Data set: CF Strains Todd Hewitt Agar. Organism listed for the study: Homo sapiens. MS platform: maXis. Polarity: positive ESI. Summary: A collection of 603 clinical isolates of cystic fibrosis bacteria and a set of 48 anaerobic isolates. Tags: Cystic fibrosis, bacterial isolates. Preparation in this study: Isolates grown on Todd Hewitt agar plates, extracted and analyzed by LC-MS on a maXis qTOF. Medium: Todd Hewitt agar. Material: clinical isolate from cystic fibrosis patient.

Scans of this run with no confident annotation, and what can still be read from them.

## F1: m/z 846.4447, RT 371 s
ions = [(437.1916,100),(415.2091,14,"C24H31O6+"),(119.0856,11,"C9H11+"),(438.2015,6),(437.2690,6,"C28H37O4+"),(82.9419,5),(354.1754,5,"C14H28NO9+"),(416.2234,4),(135.0815,4),(189.0870,4),(436.1924,4),(104.0486,4,"C7H6N+"),(231.1700,4),(131.0056,4),(289.1346,4),(267.1056,4),(635.0775,4),(786.0200,4),(260.9618,4),(420.1137,4),(311.2714,4),(625.9129,4),(727.1779,4),(414.3477,4),(511.2192,4),(295.1214,3),(630.3171,3),(270.1096,3)]
Tentative composition C48H64NO12+. This ion alone may not settle the call. Confidence 0.70.

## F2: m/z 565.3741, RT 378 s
ions = [(294.1802,100,"C18H25NNaO+"),(295.1823,43),(292.1648,35,"C18H23NNaO+"),(293.1661,21,"C19H21N2O+"),(563.3798,14),(528.3218,12),(445.1046,10),(385.0250,10),(296.1828,9),(295.2109,8),(415.0712,8),(156.1347,8),(390.0381,8),(331.8837,8),(486.5763,7),(274.1984,7),(202.9929,7),(404.8438,7),(387.2595,6),(274.9989,6),(312.1904,6,"C18H27NNaO2+"),(332.9601,6),(295.2470,6),(293.1330,6,"C23H17+"),(294.2879,6),(261.7775,6),(435.2700,5),(563.3032,5)]
Tentative composition C36H50N2NaO2+. This ion alone may not settle the call. Confidence 0.80.

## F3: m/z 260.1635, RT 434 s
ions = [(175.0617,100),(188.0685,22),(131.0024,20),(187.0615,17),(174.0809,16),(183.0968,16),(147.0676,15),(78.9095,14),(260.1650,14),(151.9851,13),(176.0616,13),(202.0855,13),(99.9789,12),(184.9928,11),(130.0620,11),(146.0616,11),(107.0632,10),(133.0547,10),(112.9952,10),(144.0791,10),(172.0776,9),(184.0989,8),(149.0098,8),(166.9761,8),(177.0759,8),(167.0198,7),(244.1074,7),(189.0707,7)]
Ion C16H22NO2+, likely [M+H]+ of C16H21NO2; structure open.

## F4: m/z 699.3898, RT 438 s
ions = [(699.3909,100,"C34H60NaO13+ precursor"),(315.1028,38),(407.2755,32),(553.3437,18),(503.2448,15),(408.2811,8),(554.3374,7),(211.1318,6,"C12H19O3+"),(315.1792,5),(504.2434,5),(127.0379,5,"C6H7O3+"),(486.2427,5),(333.1159,5),(316.1034,5),(351.3292,5),(410.2895,5),(133.0908,5),(163.1571,5),(365.2132,5,"C17H33O8+"),(634.7599,5),(167.0268,4),(140.9176,4),(339.2650,4),(153.1385,4),(258.8202,4),(276.6958,4),(324.2215,4),(566.3218,4)]
Ion C34H60NaO13+, likely [M+Na]+ of C34H60O13; structure open. This scan alone may not settle the call. Confidence 0.92.
Ranked candidates for C34H60O13 [M+Na]+: CCCCCCCC=CC(CC(=O)O)OC(=O)CC(CCCCCCC)OC1OC(C)C(O)C(O)C1OC1OC(C)C(O)C(O)C1O (in silico) 0.11 | none of these 0.89

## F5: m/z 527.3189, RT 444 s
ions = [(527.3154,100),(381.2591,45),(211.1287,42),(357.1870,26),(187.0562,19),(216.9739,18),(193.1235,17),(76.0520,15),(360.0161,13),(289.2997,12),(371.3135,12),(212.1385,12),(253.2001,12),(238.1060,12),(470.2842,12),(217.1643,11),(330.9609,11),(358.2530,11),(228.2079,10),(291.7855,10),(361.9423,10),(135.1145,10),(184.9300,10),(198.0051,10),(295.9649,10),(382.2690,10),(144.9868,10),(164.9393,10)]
Tentatively Rha-C10-C10, CCCCCCCC(CC(=O)O)OC(=O)CC(CCCCCCC)OC1OC(C)C(O)C(O)C1O or a related isomer (C26H48O9, [M+Na]+).

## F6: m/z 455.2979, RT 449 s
ions = [(455.2978,100,"C23H44NaO7+ precursor"),(267.1566,31,"C13H24NaO4+ (loss of C10H20O3)"),(211.1303,18,"C10H20NaO3+"),(268.1578,13),(141.0903,4,"C8H13O2+"),(163.9941,3),(272.1324,3),(212.1291,3),(131.0033,3),(149.0097,3),(138.0607,3),(138.1284,3),(242.1605,3),(329.3289,3),(73.0162,3),(196.9830,3),(297.0643,3),(339.8301,3),(277.1135,2),(140.0627,2),(251.9590,2),(273.1237,2),(327.1843,2),(381.1545,2),(346.7805,2),(163.9738,2),(232.0836,2),(317.0853,2)]
Tentative composition C23H44NaO7+. This scan alone may not settle the call. Confidence 0.78.

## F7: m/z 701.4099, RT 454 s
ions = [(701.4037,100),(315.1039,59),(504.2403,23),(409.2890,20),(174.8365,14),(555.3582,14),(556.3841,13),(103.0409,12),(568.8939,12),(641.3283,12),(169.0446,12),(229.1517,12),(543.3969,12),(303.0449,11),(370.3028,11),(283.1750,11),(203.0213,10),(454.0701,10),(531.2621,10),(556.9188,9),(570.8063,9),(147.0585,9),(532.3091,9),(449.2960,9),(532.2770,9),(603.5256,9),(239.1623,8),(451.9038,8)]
Composition C34H62NaO13+; not identified further. This scan alone may not settle the call.

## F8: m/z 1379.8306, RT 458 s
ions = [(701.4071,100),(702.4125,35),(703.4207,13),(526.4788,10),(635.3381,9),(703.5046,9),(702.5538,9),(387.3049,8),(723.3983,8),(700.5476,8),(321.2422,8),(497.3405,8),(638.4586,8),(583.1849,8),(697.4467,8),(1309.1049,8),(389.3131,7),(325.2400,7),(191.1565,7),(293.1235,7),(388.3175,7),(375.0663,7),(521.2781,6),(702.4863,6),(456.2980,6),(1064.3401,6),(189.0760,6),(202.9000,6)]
Tentative composition C68H124NaO26+. This ion alone may not settle the call. Much of the strong signal is not assigned to this ion.

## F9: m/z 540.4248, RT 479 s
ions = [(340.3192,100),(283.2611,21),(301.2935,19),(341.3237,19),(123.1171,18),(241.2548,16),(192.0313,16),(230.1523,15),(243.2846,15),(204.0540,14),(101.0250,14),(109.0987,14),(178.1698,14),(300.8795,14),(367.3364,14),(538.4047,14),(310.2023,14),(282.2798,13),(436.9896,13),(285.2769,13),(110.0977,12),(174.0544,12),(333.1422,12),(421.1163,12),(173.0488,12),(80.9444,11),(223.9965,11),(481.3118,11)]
Tentative composition C31H58NO6+.

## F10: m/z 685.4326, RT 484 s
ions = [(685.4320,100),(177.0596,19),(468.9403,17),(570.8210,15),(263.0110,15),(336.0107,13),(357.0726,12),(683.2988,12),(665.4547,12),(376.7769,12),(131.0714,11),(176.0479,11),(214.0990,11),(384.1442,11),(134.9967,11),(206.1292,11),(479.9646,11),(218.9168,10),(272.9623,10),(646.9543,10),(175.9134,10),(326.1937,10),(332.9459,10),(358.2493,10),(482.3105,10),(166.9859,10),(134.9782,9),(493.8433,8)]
Composition C42H63NaO4P+; not identified further. This ion alone may not settle the call.

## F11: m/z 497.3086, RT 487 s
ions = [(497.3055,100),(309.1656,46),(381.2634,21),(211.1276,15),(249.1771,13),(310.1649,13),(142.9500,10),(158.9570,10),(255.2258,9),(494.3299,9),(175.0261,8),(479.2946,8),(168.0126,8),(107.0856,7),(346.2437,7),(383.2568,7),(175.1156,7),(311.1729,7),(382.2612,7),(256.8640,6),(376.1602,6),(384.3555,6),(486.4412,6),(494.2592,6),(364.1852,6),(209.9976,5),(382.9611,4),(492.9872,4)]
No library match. No formula scored well. Neutral losses: H2O to 479.2946. Low-mass fragments fit 107.0856 C8H11+.

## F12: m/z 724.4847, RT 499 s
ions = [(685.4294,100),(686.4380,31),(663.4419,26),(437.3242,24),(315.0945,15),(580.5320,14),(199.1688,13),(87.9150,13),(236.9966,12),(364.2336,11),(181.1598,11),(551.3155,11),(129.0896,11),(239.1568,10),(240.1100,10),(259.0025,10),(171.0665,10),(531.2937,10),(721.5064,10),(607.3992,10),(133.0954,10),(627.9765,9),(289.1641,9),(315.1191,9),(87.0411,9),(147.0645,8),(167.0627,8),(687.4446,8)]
Tentative composition C36H70NO13+. This ion alone may not settle the call. Much of the strong signal is not assigned to this ion.

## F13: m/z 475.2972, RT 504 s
ions = [(251.0453,100,"C12H12O4P+"),(307.1087,97,"C16H20O4P+ (loss of C12H24)"),(363.1739,42,"C20H28O4P+ (loss of C8H16)"),(308.1106,24),(364.1774,20),(252.0515,12),(269.0606,9),(253.0502,8),(147.1213,7),(304.7439,6),(150.0112,6),(182.8950,5),(439.3327,5),(83.0705,5),(268.2473,5),(137.0046,5),(139.1139,5),(421.2514,5,"C24H38O4P+ (loss of C4H6)"),(288.2160,4),(365.1690,4),(252.0001,4),(389.2661,4),(419.2434,4),(125.0253,4),(148.1495,4),(257.2787,4),(44.9851,4),(230.2189,4)]
Tentative composition C28H44O4P+. This scan alone may not settle the call. Confidence 0.81.
Ranked candidates for C28H43O4P [M+H]+: bis(4-tert-butylphenyl) 2-ethylhexyl phosphate, CCCCC(CC)COP(=O)(Oc1ccc(C(C)(C)C)cc1)Oc1ccc(C(C)(C)C)cc1 0.15 | CC(C)(C)CC(C)(C)c1ccc(OP(=O)(O)Oc2ccc(C(C)(C)CC(C)(C)C)cc2)cc1 0.13 | bis(2,4-ditert-butylphenyl) hydrogen phosphate, CC(C)(C)c1ccc(OP(=O)(O)Oc2ccc(C(C)(C)C)cc2C(C)(C)C)c(C(C)(C)C)c1 0.07 | bis(4-octylphenyl) hydrogen phosphate, CCCCCCCCc1ccc(OP(=O)(O)Oc2ccc(CCCCCCCC)cc2)cc1 0.04 | none of these 0.61

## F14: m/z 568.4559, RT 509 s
ions = [(368.3538,100,"C23H46NO2+"),(394.3675,27,"C25H48NO2+ (loss of C8H14O4)"),(311.2935,25,"C20H39O2+"),(369.3596,24),(568.4554,22,"C33H62NO6+ precursor"),(353.2652,13,"C21H37O4+"),(509.2338,13),(84.0809,10,"C5H10N+"),(181.0738,10),(478.2852,10),(497.2910,10),(239.9780,10),(123.1164,10,"C9H15+"),(345.1680,10),(81.0693,10,"C6H9+"),(566.6446,10),(260.1208,9),(240.0858,9,"C11H14NO5+"),(312.2959,9),(102.1028,9),(283.0617,9),(267.0793,8),(452.2552,8),(256.1539,8,"C13H22NO4+"),(295.2884,8),(311.1447,8),(557.7643,8),(241.1435,8,"C13H21O4+")]
Ion C33H62NO6+, likely [M+H]+ of C33H61NO6; structure open. This scan alone may not settle the call. Confidence 0.82.
Ranked candidates for C33H61NO6 [M+H]+: CCCCCCCCCCCCCCCCCC(=O)OCCN1C(C)(C)CC(OC(=O)CCC(=O)O)CC1(C)C (in silico) 0.18 | none of these 0.82

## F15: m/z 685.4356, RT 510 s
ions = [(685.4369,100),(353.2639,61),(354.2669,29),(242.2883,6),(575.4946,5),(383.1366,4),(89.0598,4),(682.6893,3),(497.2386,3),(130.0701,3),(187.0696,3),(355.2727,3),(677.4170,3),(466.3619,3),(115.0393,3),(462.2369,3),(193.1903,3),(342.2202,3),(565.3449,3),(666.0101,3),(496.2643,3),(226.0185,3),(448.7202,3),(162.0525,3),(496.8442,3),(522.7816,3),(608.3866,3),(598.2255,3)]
Tentative composition C42H63NaO4P+. This ion alone may not settle the call.

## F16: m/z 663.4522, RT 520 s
ions = [(495.2659,100,"C30H40O4P+ (loss of C12H24)"),(607.3931,53,"C38H56O4P+ (loss of C4H8)"),(551.3273,47,"C34H48O4P+ (loss of C8H16)"),(496.2725,39),(608.3948,27),(552.3286,23),(663.4488,21,"C42H64O4P+ precursor"),(553.3406,17,"C34H50O4P+ (loss of C8H14)"),(439.2050,16,"C26H32O4P+"),(175.0366,16),(346.7949,12),(555.9535,11),(316.1122,11),(181.0925,10),(408.2071,10),(300.8173,10),(391.2330,10),(335.1005,10),(111.1179,9),(213.1376,9),(313.1361,9),(523.4673,9),(440.2131,9),(244.0882,9),(497.2629,9),(661.3076,9),(323.0027,9),(355.2644,9)]
[M+H]+ of C42H63O4P; best candidate, uncertain: Tris(2,4-di-tert-butylphenyl)phosphate, CC(C)(C)c1ccc(OP(=O)(Oc2ccc(C(C)(C)C)cc2C(C)(C)C)Oc2ccc(C(C)(C)C)cc2C(C)(C)C)c(C(C)(C)C)c1. Confidence 0.52.
Ranked candidates for C42H63O4P [M+H]+: Tris(2,4-di-tert-butylphenyl)phosphate, CC(C)(C)c1ccc(OP(=O)(Oc2ccc(C(C)(C)C)cc2C(C)(C)C)Oc2ccc(C(C)(C)C)cc2C(C)(C)C)c(C(C)(C)C)c1 0.52 | tris(2,6-ditert-butylphenyl) phosphate, CC(C)(C)c1cccc(C(C)(C)C)c1OP(=O)(Oc1c(C(C)(C)C)cccc1C(C)(C)C)Oc1c(C(C)(C)C)cccc1C(C)(C)C 0.07 | tris(3,4-ditert-butylphenyl) phosphate, CC(C)(C)c1ccc(OP(=O)(Oc2ccc(C(C)(C)C)c(C(C)(C)C)c2)Oc2ccc(C(C)(C)C)c(C(C)(C)C)c2)cc1C(C)(C)C 0.05 | tris(2,5-ditert-butylphenyl) phosphate, CC(C)(C)c1ccc(C(C)(C)C)c(OP(=O)(Oc2cc(C(C)(C)C)ccc2C(C)(C)C)Oc2cc(C(C)(C)C)ccc2C(C)(C)C)c1 0.04 | none of these 0.32

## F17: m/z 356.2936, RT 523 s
ions = [(356.2934,100,"C24H38NO+ precursor"),(159.0680,14),(172.0742,12,"C11H10NO+ (loss of C13H28)"),(160.0688,3),(354.2781,2),(186.0910,2,"C12H12NO+ (loss of C12H26)"),(353.8458,2),(329.3105,2),(256.1691,2,"C17H22NO+ (loss of C7H16)"),(302.3052,2),(300.6725,2),(258.1815,2),(213.1290,2),(270.1831,2,"C18H24NO+ (loss of C6H14)"),(111.0781,1),(193.2011,1),(228.1381,1,"C15H18NO+ (loss of C9H20)"),(240.1074,1),(95.0866,1),(149.0144,1),(178.9986,1),(214.1213,1,"C14H16NO+ (loss of C10H22)"),(342.2895,1),(153.1019,1),(187.0910,1),(216.1608,1),(296.2901,1),(339.1265,1)]
Ion C24H38NO+, likely [M+H]+ of C24H37NO; structure open. Confidence 0.80.
Ranked candidates for C24H37NO [M+H]+: 1-methyl-2-tetradecylquinolin-4-one, CCCCCCCCCCCCCCc1cc(=O)c2ccccc2n1C 0.04 | 3-pentadecyl-2H-isoquinolin-1-one, CCCCCCCCCCCCCCCc1cc2ccccc2c(=O)[nH]1 0.04 | 3-pentadecyl-1H-quinolin-2-one, CCCCCCCCCCCCCCCc1cc2ccccc2[nH]c1=O 0.03 | none of these 0.89

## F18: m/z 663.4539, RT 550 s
ions = [(495.2668,100,"C30H40O4P+ (loss of C12H24)"),(551.3281,77,"C34H48O4P+ (loss of C8H16)"),(496.2678,76),(552.3339,35),(439.2000,28,"C26H32O4P+"),(381.2966,26),(607.3890,25,"C38H56O4P+ (loss of C4H8)"),(609.3998,21,"C38H58O4P+ (loss of C4H6)"),(663.4509,21,"C42H64O4P+ precursor"),(382.2972,21),(497.2831,21,"C30H42O4P+ (loss of C12H22)"),(608.3940,20),(281.1854,16,"C13H30O4P+"),(128.0665,15),(165.0676,14,"C6H14O3P+"),(438.7410,13),(439.3116,13),(80.9480,13),(229.1492,13),(242.0676,13),(395.3927,13),(488.2100,13),(221.0755,12),(591.5147,12),(205.2143,11),(552.4009,11),(155.1034,11),(177.1339,11)]
[M+H]+ of C42H63O4P; best candidate, uncertain: Tris(2,4-di-tert-butylphenyl)phosphate, CC(C)(C)c1ccc(OP(=O)(Oc2ccc(C(C)(C)C)cc2C(C)(C)C)Oc2ccc(C(C)(C)C)cc2C(C)(C)C)c(C(C)(C)C)c1. Confidence 0.52.
Ranked candidates for C42H63O4P [M+H]+: Tris(2,4-di-tert-butylphenyl)phosphate, CC(C)(C)c1ccc(OP(=O)(Oc2ccc(C(C)(C)C)cc2C(C)(C)C)Oc2ccc(C(C)(C)C)cc2C(C)(C)C)c(C(C)(C)C)c1 0.52 | tris(2,6-ditert-butylphenyl) phosphate, CC(C)(C)c1cccc(C(C)(C)C)c1OP(=O)(Oc1c(C(C)(C)C)cccc1C(C)(C)C)Oc1c(C(C)(C)C)cccc1C(C)(C)C 0.04 | tris(2,5-ditert-butylphenyl) phosphate, CC(C)(C)c1ccc(C(C)(C)C)c(OP(=O)(Oc2cc(C(C)(C)C)ccc2C(C)(C)C)Oc2cc(C(C)(C)C)ccc2C(C)(C)C)c1 0.04 | tris(3,4-ditert-butylphenyl) phosphate, CC(C)(C)c1ccc(OP(=O)(Oc2ccc(C(C)(C)C)c(C(C)(C)C)c2)Oc2ccc(C(C)(C)C)c(C(C)(C)C)c2)cc1C(C)(C)C 0.04 | tris(3,5-ditert-butylphenyl) phosphate, CC(C)(C)c1cc(OP(=O)(Oc2cc(C(C)(C)C)cc(C(C)(C)C)c2)Oc2cc(C(C)(C)C)cc(C(C)(C)C)c2)cc(C(C)(C)C)c1 0.04 | none of these 0.32

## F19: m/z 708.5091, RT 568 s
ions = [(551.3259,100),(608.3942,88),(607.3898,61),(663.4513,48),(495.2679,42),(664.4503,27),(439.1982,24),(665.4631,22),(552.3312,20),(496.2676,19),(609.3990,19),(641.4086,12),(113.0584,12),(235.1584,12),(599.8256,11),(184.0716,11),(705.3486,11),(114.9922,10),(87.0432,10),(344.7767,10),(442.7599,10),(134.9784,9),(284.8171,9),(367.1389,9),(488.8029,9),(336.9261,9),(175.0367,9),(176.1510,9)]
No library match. No formula scored well. Neutral losses: C2H7N to 663.4513. Low-mass fragments fit 87.0432 C4H7O2+.
